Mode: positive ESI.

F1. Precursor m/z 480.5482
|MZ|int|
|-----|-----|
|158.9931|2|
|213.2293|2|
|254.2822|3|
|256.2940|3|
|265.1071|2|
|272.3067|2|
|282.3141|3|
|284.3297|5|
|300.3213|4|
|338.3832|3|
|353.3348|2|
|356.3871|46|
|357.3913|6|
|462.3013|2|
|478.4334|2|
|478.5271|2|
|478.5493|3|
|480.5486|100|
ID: Best ion formula, uncertain: C33H70N+. A better scan would help confirm this. Eluted at 11.3 min.

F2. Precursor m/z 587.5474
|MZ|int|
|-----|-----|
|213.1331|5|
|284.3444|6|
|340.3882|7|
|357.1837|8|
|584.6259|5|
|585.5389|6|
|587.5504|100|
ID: Ion formula C36H72N2NaO2+; adduct and structure open. Another ion of the same compound would help confirm this. Eluted at 11.4 min.

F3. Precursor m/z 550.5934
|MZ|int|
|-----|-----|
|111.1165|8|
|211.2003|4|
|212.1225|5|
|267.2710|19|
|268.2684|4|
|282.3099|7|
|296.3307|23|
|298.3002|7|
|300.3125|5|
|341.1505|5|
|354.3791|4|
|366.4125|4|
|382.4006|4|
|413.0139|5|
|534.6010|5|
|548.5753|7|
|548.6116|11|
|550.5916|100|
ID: Best ion formula, uncertain: C37H76NO+. A better scan would help confirm this. Eluted at 11.4 min.

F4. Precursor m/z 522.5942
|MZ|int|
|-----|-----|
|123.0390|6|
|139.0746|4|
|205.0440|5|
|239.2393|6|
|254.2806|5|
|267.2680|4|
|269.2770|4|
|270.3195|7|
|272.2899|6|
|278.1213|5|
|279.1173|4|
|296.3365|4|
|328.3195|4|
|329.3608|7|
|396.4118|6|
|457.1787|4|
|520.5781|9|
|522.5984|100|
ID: Best ion formula, uncertain: C36H76N+. A better scan would help confirm this. Eluted at 11.5 min.

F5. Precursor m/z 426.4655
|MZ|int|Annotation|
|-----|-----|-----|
|184.2048|8||
|186.2300|7||
|254.2781|10||
|258.2242|7||
|272.2908|7||
|282.3163|6|C19H40N+ loss of C9H20O|
|284.3321|9|C19H42N+ loss of C9H18O|
|300.3269|100|C19H42NO+ loss of C9H18|
|301.3353|10||
|324.3729|7||
|338.3790|45|C23H48N+ loss of C5H12O|
|339.3796|16||
|340.3881|11||
|356.3851|33||
|357.3867|9||
|358.3916|6||
|382.4388|11||
|426.4709|8|precursor|
ID: Best ion formula, uncertain: C28H60NO+. A better scan would help confirm this. Estimated probability 0.82. Eluted at 11.5 min.

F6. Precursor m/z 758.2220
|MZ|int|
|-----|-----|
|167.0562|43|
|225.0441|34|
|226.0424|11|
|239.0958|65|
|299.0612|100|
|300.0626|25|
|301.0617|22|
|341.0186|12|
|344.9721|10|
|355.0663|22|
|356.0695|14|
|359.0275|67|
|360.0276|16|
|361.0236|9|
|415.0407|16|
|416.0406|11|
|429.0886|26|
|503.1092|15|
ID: Reads as siloxane background ion. Estimated probability 0.95. Eluted at 11.5 min.

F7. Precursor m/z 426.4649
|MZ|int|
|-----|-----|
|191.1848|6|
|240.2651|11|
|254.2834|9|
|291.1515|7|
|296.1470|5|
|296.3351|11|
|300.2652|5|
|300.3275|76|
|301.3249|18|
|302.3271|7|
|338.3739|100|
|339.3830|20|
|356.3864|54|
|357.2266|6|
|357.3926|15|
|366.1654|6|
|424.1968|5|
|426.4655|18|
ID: Best ion formula, uncertain: C28H60NO+. A better scan would help confirm this. Eluted at 11.6 min.

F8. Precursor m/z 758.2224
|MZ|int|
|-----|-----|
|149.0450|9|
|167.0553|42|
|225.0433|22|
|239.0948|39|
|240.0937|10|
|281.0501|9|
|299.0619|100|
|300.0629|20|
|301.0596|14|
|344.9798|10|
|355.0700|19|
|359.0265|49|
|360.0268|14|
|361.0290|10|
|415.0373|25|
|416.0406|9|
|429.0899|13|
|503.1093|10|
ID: Reads as siloxane background ion. Estimated probability 0.95. Eluted at 11.6 min.

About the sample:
Instrument: maXis
Sample: method: C18 reversed phase, ESI positive, maXis Q-TOF; run type: blank
Study: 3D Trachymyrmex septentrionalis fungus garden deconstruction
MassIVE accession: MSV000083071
